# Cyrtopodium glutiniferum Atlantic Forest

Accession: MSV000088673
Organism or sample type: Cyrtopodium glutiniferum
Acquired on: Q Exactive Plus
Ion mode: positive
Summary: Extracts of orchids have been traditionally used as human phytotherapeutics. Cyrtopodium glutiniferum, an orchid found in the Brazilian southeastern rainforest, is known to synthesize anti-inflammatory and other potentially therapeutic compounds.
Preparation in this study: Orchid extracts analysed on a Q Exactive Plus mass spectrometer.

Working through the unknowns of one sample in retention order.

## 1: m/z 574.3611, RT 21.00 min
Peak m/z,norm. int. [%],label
86.097,26.3,C5H12N+
129.070,4.2,C10H9+
157.065,100.0,C11H9O+
157.134,9.0,C8H17N2O+
158.069,10.9,
228.139,4.9,C15H18NO+
256.133,35.4,C14H16N4O+•
302.207,8.0,
327.171,16.1,
440.256,23.4,C25H34N3O4+
441.259,5.3,
What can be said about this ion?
Tentatively Turnagainolide B, CCC(C)C1NC(=O)C(C)NC(=O)C(C(C)C)NC(=O)CC(C=Cc2ccccc2)OC(=O)C(C(C)C)NC1=O or a related isomer (C30H44N4O6, [M+NH4]+). Confidence 0.52.
Candidates for C30H44N4O6 [M+NH4]+, with the chance of each: Turnagainolide B, CCC(C)C1NC(=O)C(C)NC(=O)C(C(C)C)NC(=O)CC(C=Cc2ccccc2)OC(=O)C(C(C)C)NC1=O 52%; CCC(C)C(NC(=O)C(C)NC(=O)C(NC(=O)C=CC=Cc1ccccc1)C(C)C)C(=O)NC(C(=O)O)C(C)C (in silico) 3%; not listed 45%

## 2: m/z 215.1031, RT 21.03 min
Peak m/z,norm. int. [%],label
72.081,12.4,C4H10N+
74.097,49.1,C4H12N+
80.050,21.1,C5H6N+
81.034,25.9,C5H5O+
83.086,13.4,C6H11+
98.985,100.0,
100.076,5.1,C5H10NO+
108.069,4.9,
109.077,13.1,C6H9N2+
116.053,12.1,
125.071,14.5,C6H9N2O+
128.071,4.8,C6H10NO2+
135.056,5.0,C7H7N2O+
137.071,55.6,C7H9N2O+
151.087,9.3,C8H11N2O+
151.940,11.5,
161.072,9.6,C9H9N2O+
169.077,5.2,
170.082,8.2,C8H12NO3+
179.083,22.7,C9H11N2O2+
186.079,14.4,
187.087,13.5,
188.071,9.9,
197.074,5.0,
197.093,23.8,C9H13N2O3+
197.129,10.7,
198.113,10.4,
215.103,46.1,precursor
What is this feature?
C9H15N2O4+; most likely C9H14N2O4 as [M+H]+. No structure assigned. Likely class: Diazines. Confidence 0.98.
Candidates for C9H14N2O4 [M+H]+, with the chance of each: 1-(5-methylpyrazin-2-yl)butane-1,2,3,4-tetrol, Cc1cnc(C(O)C(O)C(O)CO)cn1 5%; 1-(6-methylpyrazin-2-yl)butane-1,2,3,4-tetrol, Cc1cncc(C(O)C(O)C(O)CO)n1 5%; not listed 90%

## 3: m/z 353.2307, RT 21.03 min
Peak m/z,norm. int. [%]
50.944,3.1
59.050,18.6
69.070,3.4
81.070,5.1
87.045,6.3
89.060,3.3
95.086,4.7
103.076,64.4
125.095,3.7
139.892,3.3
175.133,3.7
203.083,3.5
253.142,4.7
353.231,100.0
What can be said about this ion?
Fragments with one fitting formula: 103.076 C5H11O2+, 95.086 C7H11+, 89.060 C4H9O2+, 87.045 C4H7O2+, 81.070 C6H9+, 69.070 C5H9+, 59.050 C3H7O+. Candidate ion formulas, none certain: C18H34NaO5+, score 0.21. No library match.

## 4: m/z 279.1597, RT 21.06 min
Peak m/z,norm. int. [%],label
57.071,19.7,C4H9+
67.055,40.8,C5H7+
69.071,11.2,C5H9+
79.055,9.5,C6H7+
81.071,55.6,C6H9+
85.066,9.5,C5H9O+
93.070,13.4,C7H9+
95.086,54.6,C7H11+
107.086,12.2,C8H11+
109.065,4.1,C7H9O+
109.102,18.1,C8H13+
119.086,5.4,C9H11+
121.102,5.8,C9H13+
123.117,14.8,C9H15+
131.085,4.1,C10H11+
135.117,5.2,C10H15+
149.024,100.0,C8H5O3+
150.027,9.2,
161.133,14.3,C12H17+
219.057,9.3,
261.222,5.5,
What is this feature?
C16H23O4+; most likely C16H22O4 as [M+H]+. No structure assigned. Likely class: Benzene and substituted derivatives. Confidence 0.97.
Candidates for C16H22O4 [M+H]+, with the chance of each: Dibutyl phthalate, CCCCOC(=O)c1ccccc1C(=O)OCCCC 30%; Diisobutyl phthalate, CC(C)COC(=O)c1ccccc1C(=O)OCC(C)C 6%; not listed 64%

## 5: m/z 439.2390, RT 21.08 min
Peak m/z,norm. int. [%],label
59.050,3.5,C3H7O+
80.949,0.6,
87.045,15.5,C4H7O2+
89.060,0.8,
157.065,4.3,C11H9O+
223.800,0.7,
233.084,0.8,
256.134,0.8,C16H18NO2+
262.123,1.3,
274.088,2.3,C18H12NO2+
282.861,0.6,
290.119,5.3,C19H16NO2+
290.152,0.9,
291.123,1.1,
303.127,2.2,C20H17NO2+•
318.150,3.8,C21H20NO2+
319.152,0.8,
395.176,9.6,C26H23N2O2+
396.180,2.5,
399.121,4.9,
410.202,0.6,
439.240,100.0,precursor
Which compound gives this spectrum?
Ion formula probably C29H31N2O2+. Confidence 0.69.

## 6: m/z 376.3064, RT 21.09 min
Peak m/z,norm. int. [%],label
57.070,19.1,C4H9+
67.055,60.1,C5H7+
69.071,21.3,C5H9+
69.953,12.6,
81.071,16.2,C6H9+
84.990,15.0,
89.060,17.7,
109.102,100.0,C8H13+
125.096,19.4,C8H13O+
133.101,18.7,C10H13+
137.060,27.2,C8H9O2+
156.139,19.8,C9H18NO+
173.117,84.3,C9H17O3+
201.149,92.7,C11H21O3+
277.217,23.2,C18H29O2+
323.259,25.5,C20H35O3+
349.143,19.1,
What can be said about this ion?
C20H42NO5+; most likely C20H38O5 as [M+NH4]+. No structure assigned. Confidence 0.82.

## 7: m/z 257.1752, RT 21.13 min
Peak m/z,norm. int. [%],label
67.055,19.8,C5H7+
69.070,9.9,C5H9+
80.949,30.7,
81.071,31.9,C6H9+
91.055,8.3,C7H7+
95.086,7.7,C7H11+
105.070,16.2,C8H9+
119.086,20.1,C9H11+
121.102,25.7,C9H13+
123.117,7.7,C9H15+
129.070,7.3,C10H9+
131.086,7.2,C10H11+
133.102,8.1,C10H13+
142.123,7.2,
147.117,51.0,C11H15+
148.121,9.1,
157.102,16.7,C12H13+
159.117,9.0,C12H15+
165.128,31.9,C11H17O+
175.112,17.1,C12H15O+
199.112,89.6,
200.116,22.7,
225.074,20.7,
229.144,100.0,C12H21O4+
230.147,20.2,
239.142,15.4,
240.098,61.3,
241.101,19.8,
Which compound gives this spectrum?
C14H25O4+; most likely C14H24O4 as [M+H]+. No structure assigned. Confidence 0.88.

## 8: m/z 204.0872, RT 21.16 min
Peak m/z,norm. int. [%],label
57.071,13.1,C4H9+
61.029,5.2,C2H5O2+
69.034,24.3,C4H5O+
80.050,5.6,C5H6N+
81.034,36.4,C5H5O+
84.045,16.6,C4H6NO+
85.029,66.7,C4H5O2+
97.029,43.5,C5H5O2+
98.061,20.9,C5H8NO+
99.044,13.3,C5H7O2+
108.045,12.4,C6H6NO+
109.029,19.2,C6H5O2+
110.061,12.6,C6H8NO+
121.029,4.8,C7H5O2+
126.056,35.2,C6H8NO2+
127.039,27.0,C6H7O3+
140.071,6.7,C7H10NO2+
144.066,42.6,C6H10NO3+
145.050,6.2,C6H9O4+
145.076,6.8,
149.024,100.0,
159.092,12.7,
161.071,13.9,
162.077,31.6,C6H12NO4+
176.071,7.3,
186.077,11.5,C8H12NO4+
187.087,54.9,
204.084,33.0,
Identity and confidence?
Composition C8H14NO5+; not identified further. Confidence 0.99.

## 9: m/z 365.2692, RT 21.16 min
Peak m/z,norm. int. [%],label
60.045,27.2,
67.055,39.7,C5H7+
69.071,54.3,C5H9+
79.055,36.2,C6H7+
81.071,38.2,C6H9+
88.040,12.8,
90.056,78.2,
93.071,54.1,C7H9+
95.050,13.6,C6H7O+
95.086,43.7,C7H11+
97.065,16.7,C6H9O+
106.050,63.6,
107.086,52.9,C8H11+
109.102,23.5,C8H13+
121.102,26.4,C9H13+
135.117,47.3,C10H15+
137.096,18.5,C9H13O+
149.133,17.5,C11H17+
165.128,23.7,C11H17O+
167.143,47.5,C11H19O+
217.144,14.7,C11H21O4+
228.160,18.3,
277.217,65.9,C18H29O2+
320.260,34.8,
329.247,22.3,
347.259,100.0,C22H35O3+
348.260,49.0,
365.272,35.4,precursor
What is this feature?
Ion formula probably C22H37O4+. Confidence 0.79.

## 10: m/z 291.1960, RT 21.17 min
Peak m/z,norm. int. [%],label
67.055,12.5,C5H7+
69.071,13.9,C5H9+
79.055,6.9,C6H7+
81.034,7.3,C5H5O+
81.071,13.5,C6H9+
91.055,13.2,C7H7+
93.070,19.1,C7H9+
95.086,6.4,C7H11+
98.985,99.7,
105.070,16.5,C8H9+
107.050,29.7,C7H7O+
107.086,5.8,C8H11+
109.065,5.8,C7H9O+
117.070,5.7,C9H9+
119.086,14.3,C9H11+
121.066,5.1,C8H9O+
121.102,6.3,C9H13+
131.086,7.4,C10H11+
133.102,7.1,C10H13+
135.081,11.3,C9H11O+
137.096,5.4,C9H13O+
145.102,6.4,C11H13+
149.096,20.5,C10H13O+
174.993,22.5,
251.000,6.1,
273.186,20.0,C18H25O2+
274.189,5.8,
291.196,100.0,precursor
Identity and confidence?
Composition C18H27O3+; not identified further. Confidence 1.00.

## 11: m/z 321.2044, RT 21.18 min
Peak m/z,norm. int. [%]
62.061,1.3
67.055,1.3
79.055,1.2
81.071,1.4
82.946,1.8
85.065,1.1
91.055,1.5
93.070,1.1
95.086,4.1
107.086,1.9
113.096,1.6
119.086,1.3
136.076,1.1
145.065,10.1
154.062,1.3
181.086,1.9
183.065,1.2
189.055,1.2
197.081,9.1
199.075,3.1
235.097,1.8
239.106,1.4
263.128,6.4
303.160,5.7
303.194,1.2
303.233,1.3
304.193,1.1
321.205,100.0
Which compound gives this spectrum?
Ion formula probably C17H30NaO4+.

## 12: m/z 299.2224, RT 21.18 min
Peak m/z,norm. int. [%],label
55.055,7.1,C4H7+
57.071,22.1,C4H9+
60.082,16.9,
67.055,16.2,C5H7+
69.071,20.8,C5H9+
79.055,4.0,C6H7+
81.071,20.8,C6H9+
83.086,21.0,C6H11+
85.065,15.4,C5H9O+
89.061,42.9,
93.071,8.5,C7H9+
95.086,19.8,C7H11+
97.102,12.7,C7H13+
107.086,6.8,C8H11+
109.102,7.5,C8H13+
111.118,5.3,C8H15+
121.102,10.4,C9H13+
123.080,4.7,C8H11O+
123.118,4.5,C9H15+
130.939,15.9,
133.086,21.4,
133.102,4.4,C10H13+
263.201,13.3,C17H27O2+
281.212,100.0,C17H29O3+
282.215,30.2,
283.176,52.9,
What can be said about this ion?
C17H31O4+; most likely C17H30O4 as [M+H]+. No structure assigned. Confidence 0.88.

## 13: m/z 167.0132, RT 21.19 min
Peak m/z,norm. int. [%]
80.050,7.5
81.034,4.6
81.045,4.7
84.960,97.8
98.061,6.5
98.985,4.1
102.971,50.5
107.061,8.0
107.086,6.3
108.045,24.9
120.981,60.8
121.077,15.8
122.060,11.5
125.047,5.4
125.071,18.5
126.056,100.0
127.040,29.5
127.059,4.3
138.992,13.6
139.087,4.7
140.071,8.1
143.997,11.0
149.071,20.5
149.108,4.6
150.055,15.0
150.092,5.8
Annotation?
Probably not a sample metabolite as such: calcium adduct ion, CaC5H7N2O2+. Confidence 0.65.

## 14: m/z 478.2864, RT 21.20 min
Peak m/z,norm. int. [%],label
257.108,1.7,C18H13N2+
285.103,2.0,C19H13N2O+
301.170,3.1,
314.143,1.9,C21H18N2O+•
329.166,6.9,C22H21N2O+
330.170,1.9,
406.229,1.3,C28H28N3+
434.224,16.5,C29H28N3O+
435.227,7.5,
448.236,2.0,
478.287,100.0,precursor
Best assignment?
C32H36N3O+; most likely C32H35N3O as [M+H]+. No structure assigned. Confidence 0.75.

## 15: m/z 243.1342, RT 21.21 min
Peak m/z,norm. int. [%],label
67.055,5.5,C5H7+
81.034,13.3,C5H5O+
81.071,12.4,C6H9+
84.082,5.2,C5H10N+
90.977,13.6,
102.092,41.5,C5H12NO+
107.967,30.2,
112.076,6.2,C6H10NO+
123.117,12.7,C9H15+
137.070,4.9,
147.092,15.7,C9H11N2+
161.107,5.9,C10H13N2+
165.103,13.4,C9H13N2O+
177.103,5.0,C10H13N2O+
179.085,6.1,
183.081,6.0,
189.103,24.4,C11H13N2O+
197.096,15.6,
207.114,23.0,C11H15N2O2+
211.076,16.9,
225.091,19.3,
225.124,25.7,C11H17N2O3+
225.160,5.7,
226.080,28.2,
226.145,5.4,
226.181,4.8,
227.084,5.5,
243.135,100.0,precursor
What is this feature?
Ion formula probably C11H19N2O4+. Confidence 0.60.

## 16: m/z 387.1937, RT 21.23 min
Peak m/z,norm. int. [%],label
57.071,10.9,C4H9+
71.050,15.7,C4H7O+
83.050,22.7,C5H7O+
89.060,10.0,
101.060,8.3,C5H9O2+
107.050,9.4,C7H7O+
175.016,100.0,
176.019,8.2,
227.048,6.3,
231.078,8.1,C12H11N2O3+
268.265,4.9,
275.068,11.7,C13H11N2O5+
331.132,75.3,C17H19N2O5+
332.135,15.1,
371.228,7.7,
387.194,55.7,precursor
Which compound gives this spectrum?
Ion formula probably C21H27N2O5+. Confidence 0.75.

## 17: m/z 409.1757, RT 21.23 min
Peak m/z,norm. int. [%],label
55.055,1.6,C4H7+
67.055,4.4,C5H7+
74.061,2.0,C3H8NO+
79.055,2.1,C6H7+
84.045,2.3,C4H6NO+
95.086,3.1,C7H11+
109.102,1.9,C8H13+
121.101,1.9,C9H13+
165.091,4.5,C10H13O2+
195.123,4.5,
208.134,2.9,C12H18NO2+
230.969,2.0,
291.197,2.6,C19H26NNa+•
339.250,2.4,
343.713,2.1,
392.244,7.4,
409.176,100.0,precursor
Annotation?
Ion formula probably C21H26N2NaO5+. This ion alone may not settle the call. Confidence 0.66.

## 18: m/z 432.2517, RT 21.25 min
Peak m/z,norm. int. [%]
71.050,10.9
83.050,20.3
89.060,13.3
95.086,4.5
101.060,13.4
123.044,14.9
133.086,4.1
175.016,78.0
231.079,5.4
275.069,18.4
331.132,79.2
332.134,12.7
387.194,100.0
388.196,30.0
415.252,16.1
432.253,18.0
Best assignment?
Mass differences fit C2H7N to 387.194. Fragments with one fitting formula: 123.044 C7H7O2+, 101.060 C5H9O2+, 89.060 C4H9O2+, 83.050 C5H7O+, 71.050 C4H7O+. Candidate ion formulas, none certain: C21H39NO6P+, score 0.38. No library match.

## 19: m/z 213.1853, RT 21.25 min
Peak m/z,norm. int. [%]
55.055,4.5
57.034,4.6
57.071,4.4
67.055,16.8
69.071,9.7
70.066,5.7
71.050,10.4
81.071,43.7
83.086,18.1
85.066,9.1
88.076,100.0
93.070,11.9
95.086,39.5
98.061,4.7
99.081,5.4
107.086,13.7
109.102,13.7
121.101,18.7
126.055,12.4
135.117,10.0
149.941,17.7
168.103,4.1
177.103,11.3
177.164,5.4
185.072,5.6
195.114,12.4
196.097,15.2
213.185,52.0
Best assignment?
C13H25O2+; most likely C13H24O2 as [M+H]+. No structure assigned.
